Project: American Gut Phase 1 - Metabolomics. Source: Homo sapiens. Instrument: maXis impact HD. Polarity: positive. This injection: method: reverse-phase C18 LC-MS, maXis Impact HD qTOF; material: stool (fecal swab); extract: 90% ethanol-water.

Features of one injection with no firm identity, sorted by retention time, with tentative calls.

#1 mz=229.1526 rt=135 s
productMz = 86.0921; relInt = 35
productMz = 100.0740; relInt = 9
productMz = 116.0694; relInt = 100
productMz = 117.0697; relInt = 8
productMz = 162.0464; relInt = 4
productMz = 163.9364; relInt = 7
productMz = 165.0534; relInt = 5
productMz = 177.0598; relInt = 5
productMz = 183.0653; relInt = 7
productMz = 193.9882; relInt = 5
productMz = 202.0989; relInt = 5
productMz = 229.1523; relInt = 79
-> C11H21N2O3+; most likely C11H20N2O3 as [M+H]+. No structure assigned. This scan alone may not settle the call. Estimated probability 0.91.
Fragment ions: m/z 100.0740 C5H10NO+; m/z 116.0694 C5H10NO2+; m/z 117.0697 C9H9+; m/z 229.1523 C11H21N2O3+ precursor

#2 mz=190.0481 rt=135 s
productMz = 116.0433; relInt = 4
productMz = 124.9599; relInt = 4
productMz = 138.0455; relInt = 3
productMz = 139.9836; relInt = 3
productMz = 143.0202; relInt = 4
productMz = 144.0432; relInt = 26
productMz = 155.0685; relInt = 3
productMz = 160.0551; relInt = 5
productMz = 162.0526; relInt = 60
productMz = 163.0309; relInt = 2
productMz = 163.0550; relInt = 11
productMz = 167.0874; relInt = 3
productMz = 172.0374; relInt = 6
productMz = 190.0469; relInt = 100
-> Tentatively Kynurenic acid, O=C(O)c1cc(=O)c2ccccc2[nH]1 (C10H7NO3, [M+H]+). This scan alone may not settle the call. Estimated probability 0.54.
Fragment ions: m/z 144.0432 C9H6NO+ loss of CH2O2; m/z 162.0526 C9H8NO2+ loss of CO; m/z 172.0374 C10H6NO2+ loss of H2O; m/z 190.0469 C10H8NO3+ precursor
Ranked candidates for C10H7NO3 [M+H]+: Kynurenic acid, O=C(O)c1cc(=O)c2ccccc2[nH]1 (54%); 8-hydroxy-2-quinolinecarboxylic acid, O=C(O)c1ccc2cccc(O)c2n1 (10%); other (36%)

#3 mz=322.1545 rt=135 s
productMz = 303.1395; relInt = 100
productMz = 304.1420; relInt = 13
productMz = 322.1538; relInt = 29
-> Best ion formula, uncertain: C19H20N3O2+. This scan alone may not settle the call.

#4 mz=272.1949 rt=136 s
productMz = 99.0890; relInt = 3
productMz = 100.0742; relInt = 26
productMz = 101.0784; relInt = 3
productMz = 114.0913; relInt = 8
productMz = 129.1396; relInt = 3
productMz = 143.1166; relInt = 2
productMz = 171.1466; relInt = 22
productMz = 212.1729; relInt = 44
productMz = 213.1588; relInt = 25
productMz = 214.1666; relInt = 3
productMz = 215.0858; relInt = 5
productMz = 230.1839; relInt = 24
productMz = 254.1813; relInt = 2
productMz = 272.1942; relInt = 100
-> Tentatively N-[4-[3-acetamidopropyl(acetyl)amino]butyl]acetamide, CC(=O)NCCCCN(CCCNC(C)=O)C(C)=O (C13H25N3O3, [M+H]+). Likely class: Carboxylic acids and derivatives. Estimated probability 0.52.
Fragment ions: m/z 99.0890 C5H11N2+; m/z 100.0742 C5H10NO+; m/z 114.0913 C6H12NO+; m/z 143.1166 C7H15N2O+; m/z 171.1466 C9H19N2O+; m/z 212.1729 C11H22N3O+ loss of C2H4O2; m/z 213.1588 C11H21N2O2+ loss of C2H5NO; m/z 230.1839 C11H24N3O2+ loss of C2H2O; m/z 254.1813 C13H24N3O2+ loss of H2O; m/z 272.1942 C13H26N3O3+ precursor
Ranked candidates for C13H25N3O3 [M+H]+: N-[4-[3-acetamidopropyl(acetyl)amino]butyl]acetamide, CC(=O)NCCCCN(CCCNC(C)=O)C(C)=O (52%); other (48%)

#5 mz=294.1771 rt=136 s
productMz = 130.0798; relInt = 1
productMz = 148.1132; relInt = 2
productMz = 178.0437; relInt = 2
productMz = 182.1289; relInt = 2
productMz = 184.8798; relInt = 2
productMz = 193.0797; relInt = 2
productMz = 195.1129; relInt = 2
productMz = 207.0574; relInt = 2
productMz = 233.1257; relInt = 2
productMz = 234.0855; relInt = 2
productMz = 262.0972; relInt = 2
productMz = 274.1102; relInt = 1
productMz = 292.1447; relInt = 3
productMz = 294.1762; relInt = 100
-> Composition C13H25N3NaO3+; not identified further. This ion alone may not settle the call.

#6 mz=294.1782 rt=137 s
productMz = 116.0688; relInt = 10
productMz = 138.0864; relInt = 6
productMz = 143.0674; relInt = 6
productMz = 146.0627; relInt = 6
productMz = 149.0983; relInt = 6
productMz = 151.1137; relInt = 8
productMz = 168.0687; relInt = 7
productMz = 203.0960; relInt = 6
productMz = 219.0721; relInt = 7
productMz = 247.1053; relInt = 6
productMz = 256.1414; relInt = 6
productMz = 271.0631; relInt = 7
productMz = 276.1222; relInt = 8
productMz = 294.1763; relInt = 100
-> Composition C13H25N3NaO3+; not identified further. This ion alone may not settle the call.

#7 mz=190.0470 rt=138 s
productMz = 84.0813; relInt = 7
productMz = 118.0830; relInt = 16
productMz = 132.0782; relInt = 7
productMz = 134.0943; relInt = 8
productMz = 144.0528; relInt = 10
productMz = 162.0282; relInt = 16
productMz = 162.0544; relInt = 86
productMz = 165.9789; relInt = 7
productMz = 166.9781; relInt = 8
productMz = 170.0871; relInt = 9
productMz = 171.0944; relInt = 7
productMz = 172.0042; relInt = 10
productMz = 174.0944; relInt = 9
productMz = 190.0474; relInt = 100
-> C10H8NO3+; most likely C10H7NO3 as [M+H]+. No structure assigned. This scan alone may not settle the call. Estimated probability 0.80.
Fragment ions: m/z 162.0544 C9H8NO2+ loss of CO; m/z 190.0474 C10H8NO3+ precursor
Ranked candidates for C10H7NO3 [M+H]+: Kynurenic acid, O=C(O)c1cc(=O)c2ccccc2[nH]1 (12%); other (88%)

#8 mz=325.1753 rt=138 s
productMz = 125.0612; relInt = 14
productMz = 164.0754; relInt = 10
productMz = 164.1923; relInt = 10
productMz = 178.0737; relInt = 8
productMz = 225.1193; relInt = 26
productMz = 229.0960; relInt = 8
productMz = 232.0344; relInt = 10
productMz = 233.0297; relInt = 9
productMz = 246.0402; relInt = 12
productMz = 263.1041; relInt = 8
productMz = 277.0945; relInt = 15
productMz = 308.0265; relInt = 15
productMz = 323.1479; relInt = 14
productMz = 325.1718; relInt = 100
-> Best ion formula, uncertain: C16H25N2O5+. This scan alone may not settle the call.

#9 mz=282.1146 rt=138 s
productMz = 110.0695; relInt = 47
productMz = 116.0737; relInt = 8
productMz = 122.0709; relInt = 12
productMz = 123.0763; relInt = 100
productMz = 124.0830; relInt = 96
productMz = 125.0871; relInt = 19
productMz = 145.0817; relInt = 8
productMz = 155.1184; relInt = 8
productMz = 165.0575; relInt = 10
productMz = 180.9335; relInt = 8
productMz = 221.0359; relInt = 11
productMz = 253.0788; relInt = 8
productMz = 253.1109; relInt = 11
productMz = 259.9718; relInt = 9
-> Unknown.

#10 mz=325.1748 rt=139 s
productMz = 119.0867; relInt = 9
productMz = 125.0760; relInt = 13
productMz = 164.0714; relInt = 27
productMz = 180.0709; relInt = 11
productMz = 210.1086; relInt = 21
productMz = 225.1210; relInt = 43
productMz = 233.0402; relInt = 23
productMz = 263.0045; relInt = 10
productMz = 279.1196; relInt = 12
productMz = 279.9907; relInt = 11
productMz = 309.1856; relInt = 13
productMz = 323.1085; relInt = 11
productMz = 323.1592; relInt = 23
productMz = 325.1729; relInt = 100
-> Best ion formula, uncertain: C16H25N2O5+. This scan alone may not settle the call.

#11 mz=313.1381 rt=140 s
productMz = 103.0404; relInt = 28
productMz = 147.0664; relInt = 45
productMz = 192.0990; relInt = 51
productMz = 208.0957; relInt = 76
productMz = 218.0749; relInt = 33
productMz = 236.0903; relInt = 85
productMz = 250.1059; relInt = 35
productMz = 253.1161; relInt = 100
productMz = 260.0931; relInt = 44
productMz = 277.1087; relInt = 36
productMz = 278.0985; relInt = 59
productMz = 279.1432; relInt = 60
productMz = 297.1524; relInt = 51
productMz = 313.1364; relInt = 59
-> C14H21N2O6+; most likely C14H17NO6 as [M+NH4]+. No structure assigned. This scan alone may not settle the call. Estimated probability 0.76.
Fragment ions: m/z 192.0990 C11H14NO2+; m/z 208.0957 C11H14NO3+; m/z 236.0903 C12H14NO4+ loss of C2H7NO2; m/z 250.1059 C13H16NO4+ loss of CH5NO2; m/z 253.1161 C12H17N2O4+ loss of C2H4O2; m/z 278.0985 C14H16NO5+ loss of H2O + NH3; m/z 313.1364 C14H21N2O6+ precursor

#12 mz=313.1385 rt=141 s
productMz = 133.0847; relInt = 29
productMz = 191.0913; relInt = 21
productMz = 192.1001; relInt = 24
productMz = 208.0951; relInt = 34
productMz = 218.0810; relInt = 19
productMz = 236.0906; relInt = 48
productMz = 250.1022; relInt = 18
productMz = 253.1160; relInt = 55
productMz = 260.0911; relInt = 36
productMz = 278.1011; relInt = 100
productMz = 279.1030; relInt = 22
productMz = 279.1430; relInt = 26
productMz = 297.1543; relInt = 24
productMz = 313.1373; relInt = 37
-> C14H21N2O6+; most likely C14H17NO6 as [M+NH4]+. No structure assigned. This scan alone may not settle the call. Estimated probability 0.70.
Fragment ions: m/z 133.0847 C6H13O3+; m/z 191.0913 C8H15O5+; m/z 192.1001 C11H14NO2+; m/z 208.0951 C11H14NO3+; m/z 218.0810 C12H12NO3+ loss of C2H9NO3; m/z 236.0906 C12H14NO4+ loss of C2H7NO2; m/z 253.1160 C12H17N2O4+ loss of C2H4O2; m/z 260.0911 C14H14NO4+ loss of 2 H2O + NH3; m/z 278.1011 C14H16NO5+ loss of H2O + NH3; m/z 313.1373 C14H21N2O6+ precursor

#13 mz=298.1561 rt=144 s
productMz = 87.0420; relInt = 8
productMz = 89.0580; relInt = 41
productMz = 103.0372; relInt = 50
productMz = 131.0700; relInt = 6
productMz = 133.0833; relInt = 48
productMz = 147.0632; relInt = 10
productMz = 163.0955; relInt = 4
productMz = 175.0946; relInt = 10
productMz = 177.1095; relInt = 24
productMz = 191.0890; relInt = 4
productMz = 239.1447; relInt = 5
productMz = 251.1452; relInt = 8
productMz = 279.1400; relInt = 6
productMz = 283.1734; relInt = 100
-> Fragments with one fitting formula: 103.0372 C4H7O3+, 89.0580 C4H9O2+, 87.0420 C4H7O2+. Often a marker: 89.0580 (polyethylene glycol unit); isomers are possible.

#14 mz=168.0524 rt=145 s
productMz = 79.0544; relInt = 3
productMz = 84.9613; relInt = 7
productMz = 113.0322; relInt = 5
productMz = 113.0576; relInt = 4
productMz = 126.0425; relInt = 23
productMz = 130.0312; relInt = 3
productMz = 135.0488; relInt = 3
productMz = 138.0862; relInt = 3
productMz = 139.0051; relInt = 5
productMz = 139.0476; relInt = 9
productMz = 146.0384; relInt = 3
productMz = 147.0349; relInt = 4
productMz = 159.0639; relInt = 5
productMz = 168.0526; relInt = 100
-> Fragments with one fitting formula: 113.0322 C4H5N2O2+.

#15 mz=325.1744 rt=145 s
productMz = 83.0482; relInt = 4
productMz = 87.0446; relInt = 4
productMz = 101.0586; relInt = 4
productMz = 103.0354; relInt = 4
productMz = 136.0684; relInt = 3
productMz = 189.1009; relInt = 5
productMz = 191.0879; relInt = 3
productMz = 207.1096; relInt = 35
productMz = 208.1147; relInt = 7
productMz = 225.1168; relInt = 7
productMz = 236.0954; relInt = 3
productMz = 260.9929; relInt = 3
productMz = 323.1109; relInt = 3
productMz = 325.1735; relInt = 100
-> C16H25N2O5+; most likely C16H24N2O5 as [M+H]+. No structure assigned. This scan alone may not settle the call. Estimated probability 0.72.
Fragment ions: m/z 83.0482 C5H7O+; m/z 87.0446 C4H7O2+; m/z 101.0586 C5H9O2+; m/z 189.1009 C11H13N2O+; m/z 191.0879 C8H15O5+; m/z 207.1096 C11H15N2O2+; m/z 325.1735 C16H25N2O5+ precursor
